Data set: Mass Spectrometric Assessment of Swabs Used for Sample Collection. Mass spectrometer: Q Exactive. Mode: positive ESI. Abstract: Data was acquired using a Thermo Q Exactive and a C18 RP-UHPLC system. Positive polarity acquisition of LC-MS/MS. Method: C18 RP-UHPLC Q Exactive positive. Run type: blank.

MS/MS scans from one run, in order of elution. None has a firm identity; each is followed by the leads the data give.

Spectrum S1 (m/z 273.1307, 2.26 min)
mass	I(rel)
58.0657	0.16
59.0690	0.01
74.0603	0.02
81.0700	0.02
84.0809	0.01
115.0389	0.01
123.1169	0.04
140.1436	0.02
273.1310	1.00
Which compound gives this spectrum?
Ion formula C11H22NaO6+; adduct and structure open. Another ion of the same compound would help confirm this.

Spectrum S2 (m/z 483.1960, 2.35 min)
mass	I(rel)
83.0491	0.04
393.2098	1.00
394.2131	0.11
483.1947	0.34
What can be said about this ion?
Formula candidates: C18H37NaO11P+ (score 0.14, explains 79%). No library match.

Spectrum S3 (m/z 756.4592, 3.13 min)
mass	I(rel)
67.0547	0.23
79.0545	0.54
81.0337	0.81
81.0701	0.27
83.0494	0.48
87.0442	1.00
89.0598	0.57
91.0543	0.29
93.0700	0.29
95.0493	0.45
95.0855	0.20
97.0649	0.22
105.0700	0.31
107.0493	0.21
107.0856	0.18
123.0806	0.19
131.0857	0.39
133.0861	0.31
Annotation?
Fragments with one fitting formula: 131.0857 C10H11+, 123.0806 C8H11O+, 107.0856 C8H11+, 107.0493 C7H7O+, 105.0700 C8H9+, 97.0649 C6H9O+, 95.0855 C7H11+, 95.0493 C6H7O+, 93.0700 C7H9+, 91.0543 C7H7+, 89.0598 C4H9O2+, 87.0442 C4H7O2+, 83.0494 C5H7O+, 81.0701 C6H9+, 81.0337 C5H5O+, 79.0545 C6H7+, 67.0547 C5H7+. Possible markers: 91.0543 (benzyl or tropylium), 89.0598 (polyethylene glycol unit). No formula scored well. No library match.

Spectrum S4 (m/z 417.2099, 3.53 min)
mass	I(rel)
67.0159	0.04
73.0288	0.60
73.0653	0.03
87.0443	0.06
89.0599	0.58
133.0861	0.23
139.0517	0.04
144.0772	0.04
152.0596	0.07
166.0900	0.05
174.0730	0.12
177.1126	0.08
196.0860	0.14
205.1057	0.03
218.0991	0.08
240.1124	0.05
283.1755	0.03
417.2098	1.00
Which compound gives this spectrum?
Fragments with one fitting formula: 89.0599 C4H9O2+, 87.0443 C4H7O2+, 73.0288 C3H5O2+. Possible markers: 89.0599 (polyethylene glycol unit). No formula scored well. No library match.

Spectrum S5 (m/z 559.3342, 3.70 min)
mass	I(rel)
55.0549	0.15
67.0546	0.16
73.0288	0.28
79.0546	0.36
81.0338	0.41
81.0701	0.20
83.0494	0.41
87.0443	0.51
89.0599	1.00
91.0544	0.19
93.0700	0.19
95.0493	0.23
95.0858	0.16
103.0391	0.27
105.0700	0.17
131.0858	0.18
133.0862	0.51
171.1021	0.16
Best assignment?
Fragments with one fitting formula: 171.1021 C9H15O3+, 131.0858 C10H11+, 105.0700 C8H9+, 103.0391 C4H7O3+, 95.0858 C7H11+, 95.0493 C6H7O+, 93.0700 C7H9+, 91.0544 C7H7+, 89.0599 C4H9O2+, 87.0443 C4H7O2+, 83.0494 C5H7O+, 81.0701 C6H9+, 81.0338 C5H5O+, 79.0546 C6H7+, 73.0288 C3H5O2+, 67.0546 C5H7+, 55.0549 C4H7+. Possible markers: 91.0544 (benzyl or tropylium), 89.0599 (polyethylene glycol unit). Formula candidates: C26H47N4O9+ (score 0.17, explains 100%). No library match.

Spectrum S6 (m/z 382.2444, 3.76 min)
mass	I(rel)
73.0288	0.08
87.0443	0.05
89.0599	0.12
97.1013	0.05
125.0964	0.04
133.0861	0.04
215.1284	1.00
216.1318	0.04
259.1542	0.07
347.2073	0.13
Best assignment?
Mass differences fit H2O + NH3 to 347.2073. Fragments with one fitting formula: 89.0599 C4H9O2+, 73.0288 C3H5O2+. No formula scored well. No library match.

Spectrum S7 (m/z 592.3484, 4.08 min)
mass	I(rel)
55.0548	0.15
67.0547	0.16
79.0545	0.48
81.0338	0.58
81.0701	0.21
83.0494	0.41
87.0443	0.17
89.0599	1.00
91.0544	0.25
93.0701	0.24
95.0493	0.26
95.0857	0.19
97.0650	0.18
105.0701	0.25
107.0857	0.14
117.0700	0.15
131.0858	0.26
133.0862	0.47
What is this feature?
Ion formula probably C32H50NO9+. (p = 0.65).
Peak formulas, by exact mass: 55.0548 = C4H7+ | 67.0547 = C5H7+ | 79.0545 = C6H7+ | 81.0338 = C5H5O+ | 81.0701 = C6H9+ | 83.0494 = C5H7O+ | 87.0443 = C4H7O2+ | 91.0544 = C7H7+ | 93.0701 = C7H9+ | 95.0493 = C6H7O+ | 95.0857 = C7H11+ | 97.0650 = C6H9O+ | 105.0701 = C8H9+ | 107.0857 = C8H11+ | 117.0700 = C9H9+ | 131.0858 = C10H11+

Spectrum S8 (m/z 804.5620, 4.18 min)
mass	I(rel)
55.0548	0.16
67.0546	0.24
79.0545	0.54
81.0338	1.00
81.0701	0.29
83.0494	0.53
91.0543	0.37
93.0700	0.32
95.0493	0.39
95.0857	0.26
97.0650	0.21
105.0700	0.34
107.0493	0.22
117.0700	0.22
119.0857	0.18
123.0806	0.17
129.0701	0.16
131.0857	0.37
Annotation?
Ion formula probably C46H78NO10+. (p = 0.52).
Peak formulas, by exact mass: 55.0548 = C4H7+ | 67.0546 = C5H7+ | 79.0545 = C6H7+ | 81.0338 = C5H5O+ | 81.0701 = C6H9+ | 83.0494 = C5H7O+ | 91.0543 = C7H7+ | 93.0700 = C7H9+ | 95.0493 = C6H7O+ | 95.0857 = C7H11+ | 97.0650 = C6H9O+ | 105.0700 = C8H9+ | 107.0493 = C7H7O+ | 117.0700 = C9H9+ | 119.0857 = C9H11+ | 123.0806 = C8H11O+ | 129.0701 = C10H9+ | 131.0857 = C10H11+
